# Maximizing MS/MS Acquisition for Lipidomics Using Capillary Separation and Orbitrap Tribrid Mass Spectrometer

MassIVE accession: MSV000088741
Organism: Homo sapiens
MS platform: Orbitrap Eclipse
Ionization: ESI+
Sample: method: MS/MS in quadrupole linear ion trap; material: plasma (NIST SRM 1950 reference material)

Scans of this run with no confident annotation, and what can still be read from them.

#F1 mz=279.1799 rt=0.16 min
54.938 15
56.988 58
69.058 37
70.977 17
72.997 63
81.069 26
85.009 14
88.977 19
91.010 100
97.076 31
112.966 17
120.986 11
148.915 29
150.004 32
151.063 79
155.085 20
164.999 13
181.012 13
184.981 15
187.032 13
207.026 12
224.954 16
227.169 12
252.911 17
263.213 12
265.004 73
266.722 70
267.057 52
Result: No confident match or formula.

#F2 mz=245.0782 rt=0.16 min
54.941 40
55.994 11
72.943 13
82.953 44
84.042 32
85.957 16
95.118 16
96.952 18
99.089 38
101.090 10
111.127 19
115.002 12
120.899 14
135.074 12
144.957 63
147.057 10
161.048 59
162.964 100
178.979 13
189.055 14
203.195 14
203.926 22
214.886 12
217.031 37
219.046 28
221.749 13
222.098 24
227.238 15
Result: Best ion formula, uncertain: C12H14NaO4+. Much of the strong signal is not assigned to this ion.

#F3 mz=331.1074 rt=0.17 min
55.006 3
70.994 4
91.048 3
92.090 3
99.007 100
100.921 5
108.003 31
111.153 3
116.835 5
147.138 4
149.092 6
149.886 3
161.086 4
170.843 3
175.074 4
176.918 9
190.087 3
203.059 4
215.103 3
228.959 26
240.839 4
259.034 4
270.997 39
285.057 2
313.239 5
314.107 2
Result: Unassigned.

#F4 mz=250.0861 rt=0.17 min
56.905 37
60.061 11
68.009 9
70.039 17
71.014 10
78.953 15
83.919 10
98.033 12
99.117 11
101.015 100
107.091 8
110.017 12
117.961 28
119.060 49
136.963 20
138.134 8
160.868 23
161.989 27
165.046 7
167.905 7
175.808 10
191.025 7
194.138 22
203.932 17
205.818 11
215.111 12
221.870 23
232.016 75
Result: No annotation.

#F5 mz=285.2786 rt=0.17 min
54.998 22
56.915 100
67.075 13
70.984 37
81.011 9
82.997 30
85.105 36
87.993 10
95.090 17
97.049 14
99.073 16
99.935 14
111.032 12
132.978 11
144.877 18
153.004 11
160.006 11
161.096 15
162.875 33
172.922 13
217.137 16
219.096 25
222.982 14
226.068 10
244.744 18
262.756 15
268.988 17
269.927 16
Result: Best ion formula, uncertain: C18H37O2+. Another ion of the same compound would help confirm this. Much of the strong signal is not assigned to this ion.

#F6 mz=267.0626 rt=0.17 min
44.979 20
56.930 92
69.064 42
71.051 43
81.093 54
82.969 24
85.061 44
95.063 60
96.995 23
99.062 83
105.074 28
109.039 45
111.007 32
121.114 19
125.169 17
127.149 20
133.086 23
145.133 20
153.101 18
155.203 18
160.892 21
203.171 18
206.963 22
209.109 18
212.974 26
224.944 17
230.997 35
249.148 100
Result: No annotation.

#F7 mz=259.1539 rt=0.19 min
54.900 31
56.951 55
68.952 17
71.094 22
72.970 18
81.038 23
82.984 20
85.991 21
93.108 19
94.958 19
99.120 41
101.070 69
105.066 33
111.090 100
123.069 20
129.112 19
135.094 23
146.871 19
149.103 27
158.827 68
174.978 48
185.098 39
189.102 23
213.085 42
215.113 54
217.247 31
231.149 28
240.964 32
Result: Unknown.

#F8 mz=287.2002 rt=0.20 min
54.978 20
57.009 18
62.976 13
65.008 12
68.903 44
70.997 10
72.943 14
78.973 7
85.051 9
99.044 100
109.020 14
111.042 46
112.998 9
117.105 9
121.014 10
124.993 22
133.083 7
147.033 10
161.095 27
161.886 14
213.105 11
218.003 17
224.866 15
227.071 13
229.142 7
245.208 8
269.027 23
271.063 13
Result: Best ion formula, uncertain: C19H27O2+. Much of the strong signal is not assigned to this ion.

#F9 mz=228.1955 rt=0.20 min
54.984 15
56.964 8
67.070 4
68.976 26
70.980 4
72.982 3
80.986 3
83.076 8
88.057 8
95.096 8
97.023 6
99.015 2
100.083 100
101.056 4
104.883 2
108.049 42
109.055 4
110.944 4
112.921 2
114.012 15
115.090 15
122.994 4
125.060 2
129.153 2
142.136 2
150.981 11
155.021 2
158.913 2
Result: Best ion formula, uncertain: C13H26NO2+. Much of the strong signal is not assigned to this ion.

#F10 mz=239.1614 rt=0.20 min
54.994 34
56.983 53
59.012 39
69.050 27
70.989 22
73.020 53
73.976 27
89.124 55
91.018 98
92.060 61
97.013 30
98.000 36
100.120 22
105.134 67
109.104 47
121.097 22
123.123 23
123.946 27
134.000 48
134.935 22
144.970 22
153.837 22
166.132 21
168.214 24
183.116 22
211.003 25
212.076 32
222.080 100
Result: Not annotated.

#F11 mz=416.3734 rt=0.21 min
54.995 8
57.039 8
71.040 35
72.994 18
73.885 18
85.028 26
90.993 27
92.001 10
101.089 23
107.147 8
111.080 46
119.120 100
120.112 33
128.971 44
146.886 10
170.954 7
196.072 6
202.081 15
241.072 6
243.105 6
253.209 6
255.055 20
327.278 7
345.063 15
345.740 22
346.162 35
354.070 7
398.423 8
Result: Best ion formula, uncertain: C24H50NO4+. Much of the strong signal is not assigned to this ion.

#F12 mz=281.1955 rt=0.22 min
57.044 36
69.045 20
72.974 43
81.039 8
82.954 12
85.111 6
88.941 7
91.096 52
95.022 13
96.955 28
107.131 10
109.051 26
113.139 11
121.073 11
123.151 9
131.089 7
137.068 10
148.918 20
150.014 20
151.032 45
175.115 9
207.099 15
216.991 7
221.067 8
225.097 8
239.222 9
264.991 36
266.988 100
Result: Unknown.

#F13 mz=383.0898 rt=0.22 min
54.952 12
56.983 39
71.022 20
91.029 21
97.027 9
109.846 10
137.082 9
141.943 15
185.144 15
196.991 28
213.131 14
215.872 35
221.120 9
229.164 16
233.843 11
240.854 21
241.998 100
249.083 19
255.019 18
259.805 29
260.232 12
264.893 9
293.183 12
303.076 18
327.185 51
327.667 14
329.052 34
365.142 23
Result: Unknown.

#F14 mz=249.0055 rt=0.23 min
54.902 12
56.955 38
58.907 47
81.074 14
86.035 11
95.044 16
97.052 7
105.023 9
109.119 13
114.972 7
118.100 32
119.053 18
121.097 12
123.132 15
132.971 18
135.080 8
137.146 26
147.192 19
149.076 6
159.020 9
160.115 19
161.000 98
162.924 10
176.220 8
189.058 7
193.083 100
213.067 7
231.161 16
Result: Unassigned.

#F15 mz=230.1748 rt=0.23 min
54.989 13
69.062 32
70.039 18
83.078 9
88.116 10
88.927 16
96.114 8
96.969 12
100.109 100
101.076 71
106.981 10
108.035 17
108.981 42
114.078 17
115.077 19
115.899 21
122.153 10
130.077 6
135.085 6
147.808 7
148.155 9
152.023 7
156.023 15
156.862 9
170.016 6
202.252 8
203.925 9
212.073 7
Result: Best ion formula, uncertain: C12H24NO3+. Much of the strong signal is not assigned to this ion.

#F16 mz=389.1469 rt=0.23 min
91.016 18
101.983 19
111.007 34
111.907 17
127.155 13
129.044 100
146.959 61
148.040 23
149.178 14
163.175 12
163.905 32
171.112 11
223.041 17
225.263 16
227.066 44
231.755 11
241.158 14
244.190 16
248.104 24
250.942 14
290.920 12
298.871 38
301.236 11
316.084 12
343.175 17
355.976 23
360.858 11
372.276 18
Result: Unknown.

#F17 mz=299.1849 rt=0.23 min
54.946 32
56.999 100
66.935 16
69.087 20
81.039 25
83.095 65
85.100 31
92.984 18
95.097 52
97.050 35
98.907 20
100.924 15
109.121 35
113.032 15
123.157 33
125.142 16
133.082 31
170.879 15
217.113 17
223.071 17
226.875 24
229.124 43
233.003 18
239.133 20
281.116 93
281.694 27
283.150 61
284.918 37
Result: Best ion formula, uncertain: C16H27O5+. Another ion of the same compound would help confirm this.

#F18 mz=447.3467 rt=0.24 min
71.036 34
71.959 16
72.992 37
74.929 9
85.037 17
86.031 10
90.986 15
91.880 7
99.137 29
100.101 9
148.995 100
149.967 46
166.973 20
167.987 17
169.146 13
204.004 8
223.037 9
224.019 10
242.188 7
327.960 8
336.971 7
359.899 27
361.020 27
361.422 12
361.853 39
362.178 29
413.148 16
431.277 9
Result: Best ion formula, uncertain: C28H47O4+. Much of the strong signal is not assigned to this ion.

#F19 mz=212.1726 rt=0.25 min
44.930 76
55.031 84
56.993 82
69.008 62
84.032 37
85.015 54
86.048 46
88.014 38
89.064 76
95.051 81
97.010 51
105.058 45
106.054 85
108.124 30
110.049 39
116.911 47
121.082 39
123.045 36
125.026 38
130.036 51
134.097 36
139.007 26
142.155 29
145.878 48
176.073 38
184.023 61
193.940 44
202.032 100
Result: Unassigned.
